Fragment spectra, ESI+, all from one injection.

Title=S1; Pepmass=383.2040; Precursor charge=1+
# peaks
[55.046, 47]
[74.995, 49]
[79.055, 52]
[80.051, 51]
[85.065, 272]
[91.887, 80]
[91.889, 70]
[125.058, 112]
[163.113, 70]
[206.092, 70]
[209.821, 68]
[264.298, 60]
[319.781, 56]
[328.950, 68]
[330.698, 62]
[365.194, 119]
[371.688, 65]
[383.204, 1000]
Tentative formulas, best first: C18H32NaO7+ (score 0.39, explains 42%). Precursor loses H2O to 365.194. Low-mass fragments fit 163.113 C11H15O+, 85.065 C5H9O+, 79.055 C6H7+. Elutes at 2.7 min.

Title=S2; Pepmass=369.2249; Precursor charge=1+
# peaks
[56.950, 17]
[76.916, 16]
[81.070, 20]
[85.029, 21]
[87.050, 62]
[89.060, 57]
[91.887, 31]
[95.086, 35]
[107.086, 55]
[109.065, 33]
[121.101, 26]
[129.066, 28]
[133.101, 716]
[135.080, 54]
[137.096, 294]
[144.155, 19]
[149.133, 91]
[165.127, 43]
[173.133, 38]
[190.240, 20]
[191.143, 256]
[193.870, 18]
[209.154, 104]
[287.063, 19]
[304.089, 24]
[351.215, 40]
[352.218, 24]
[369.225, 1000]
Tentative composition C18H34NaO6+. This scan alone may not settle the call. Elutes at 2.8 min.
Assigned peaks: 89.060 C4H9O2+; 95.086 C7H11+; 107.086 C8H11+; 109.065 C7H9O+; 133.101 C10H13+; 135.080 C9H11O+; 137.096 C9H13O+; 149.133 C11H17+; 165.127 C11H17O+; 173.133 C13H17+; 191.143 C13H19O+; 209.154 C13H21O2+; 351.215 C18H32NaO5+ (H2O lost); 369.225 C18H34NaO6+ precursor
Structure candidates for C18H34O6 [M+Na]+, most likely first: Sorbitan monolaurate, CCCCCCCCCCCC(=O)OCC(O)C1OCC(O)C1O, p=20%; other, p=80%

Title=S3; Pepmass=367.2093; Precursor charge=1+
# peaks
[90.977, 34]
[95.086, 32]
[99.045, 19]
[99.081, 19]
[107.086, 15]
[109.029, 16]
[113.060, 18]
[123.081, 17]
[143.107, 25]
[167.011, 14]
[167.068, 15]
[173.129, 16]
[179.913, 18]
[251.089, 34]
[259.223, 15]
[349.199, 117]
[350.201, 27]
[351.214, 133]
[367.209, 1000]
Tentative composition C18H32NaO6+. Elutes at 2.8 min.
Assigned peaks: 95.086 C7H11+; 99.045 C5H7O2+; 99.081 C6H11O+; 107.086 C8H11+; 109.029 C6H5O2+; 113.060 C6H9O2+; 123.081 C8H11O+; 143.107 C8H15O2+; 167.068 C7H12NaO3+; 251.089 C11H16NaO5+; 349.199 C18H30NaO5+ (H2O lost); 367.209 C18H32NaO6+ precursor

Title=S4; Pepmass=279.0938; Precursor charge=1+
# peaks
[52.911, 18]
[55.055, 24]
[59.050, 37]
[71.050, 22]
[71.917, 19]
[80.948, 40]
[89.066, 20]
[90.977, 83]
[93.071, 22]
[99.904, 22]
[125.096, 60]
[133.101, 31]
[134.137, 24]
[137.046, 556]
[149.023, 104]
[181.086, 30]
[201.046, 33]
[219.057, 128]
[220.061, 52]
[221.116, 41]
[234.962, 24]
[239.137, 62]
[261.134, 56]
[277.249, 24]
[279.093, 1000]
The ion is C18H16OP+. This scan alone may not settle the call. Elutes at 2.8 min.

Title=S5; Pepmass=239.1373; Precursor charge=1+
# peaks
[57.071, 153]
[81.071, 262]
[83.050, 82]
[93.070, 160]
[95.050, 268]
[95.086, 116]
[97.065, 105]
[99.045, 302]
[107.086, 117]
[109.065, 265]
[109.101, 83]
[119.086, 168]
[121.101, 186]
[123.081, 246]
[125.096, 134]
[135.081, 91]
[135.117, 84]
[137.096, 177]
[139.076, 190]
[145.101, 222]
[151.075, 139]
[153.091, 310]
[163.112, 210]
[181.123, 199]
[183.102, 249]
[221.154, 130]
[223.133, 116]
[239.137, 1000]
Low-mass fragments fit 137.096 C9H13O+, 135.117 C10H15+, 135.081 C9H11O+, 125.096 C8H13O+, 109.101 C8H13+, 99.045 C5H7O2+, 97.065 C6H9O+, 95.086 C7H11+, 83.050 C5H7O+, 81.071 C6H9+. Elutes at 2.7 min.

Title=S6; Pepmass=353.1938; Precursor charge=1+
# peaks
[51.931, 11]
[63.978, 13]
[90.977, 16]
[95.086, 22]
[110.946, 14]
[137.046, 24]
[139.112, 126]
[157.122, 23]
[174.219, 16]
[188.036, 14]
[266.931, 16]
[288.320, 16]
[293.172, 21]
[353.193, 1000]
Tentative composition C17H30NaO6+. This scan alone may not settle the call. Elutes at 2.8 min.
Assigned peaks: 95.086 C7H11+; 137.046 C4H9O5+; 139.112 C9H15O+; 157.122 C9H17O2+; 353.193 C17H30NaO6+ precursor

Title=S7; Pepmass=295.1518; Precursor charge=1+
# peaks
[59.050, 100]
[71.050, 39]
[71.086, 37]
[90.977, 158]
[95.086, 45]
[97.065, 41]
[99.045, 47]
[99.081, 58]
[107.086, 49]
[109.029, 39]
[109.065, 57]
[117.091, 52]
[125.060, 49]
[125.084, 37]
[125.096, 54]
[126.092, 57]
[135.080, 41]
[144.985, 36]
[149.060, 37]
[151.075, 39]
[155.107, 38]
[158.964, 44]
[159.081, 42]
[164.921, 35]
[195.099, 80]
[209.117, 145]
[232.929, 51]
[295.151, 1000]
The ion is C14H24NaO5+. This ion alone may not settle the call. Elutes at 2.7 min.
Assigned peaks: 59.050 C3H7O+; 71.050 C4H7O+; 71.086 C5H11+; 95.086 C7H11+; 97.065 C6H9O+; 99.045 C5H7O2+; 99.081 C6H11O+; 107.086 C8H11+; 109.029 C6H5O2+; 109.065 C7H9O+; 117.091 C6H13O2+; 125.060 C7H9O2+; 125.096 C8H13O+; 135.080 C9H11O+; 149.060 C9H9O2+; 151.075 C9H11O2+; 155.107 C9H15O2+; 159.081 C11H11O+; 195.099 C9H16NaO3+; 209.117 C12H17O3+ (C2H7NaO2 lost); 295.151 C14H24NaO5+ precursor

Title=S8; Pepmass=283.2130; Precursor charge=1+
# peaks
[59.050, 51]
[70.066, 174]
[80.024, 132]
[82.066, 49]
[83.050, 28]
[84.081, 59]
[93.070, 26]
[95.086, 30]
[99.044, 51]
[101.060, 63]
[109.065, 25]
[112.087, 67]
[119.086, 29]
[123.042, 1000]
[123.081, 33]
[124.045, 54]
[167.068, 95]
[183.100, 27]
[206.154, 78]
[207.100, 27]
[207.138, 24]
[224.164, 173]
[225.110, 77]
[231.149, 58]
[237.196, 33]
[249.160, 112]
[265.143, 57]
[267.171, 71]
Low-mass fragments fit 112.087 C5H10N3+, 84.081 C5H10N+. Elutes at 2.8 min.

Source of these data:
Organism listed for the study: Homo sapiens
Instrument: Q Exactive
Study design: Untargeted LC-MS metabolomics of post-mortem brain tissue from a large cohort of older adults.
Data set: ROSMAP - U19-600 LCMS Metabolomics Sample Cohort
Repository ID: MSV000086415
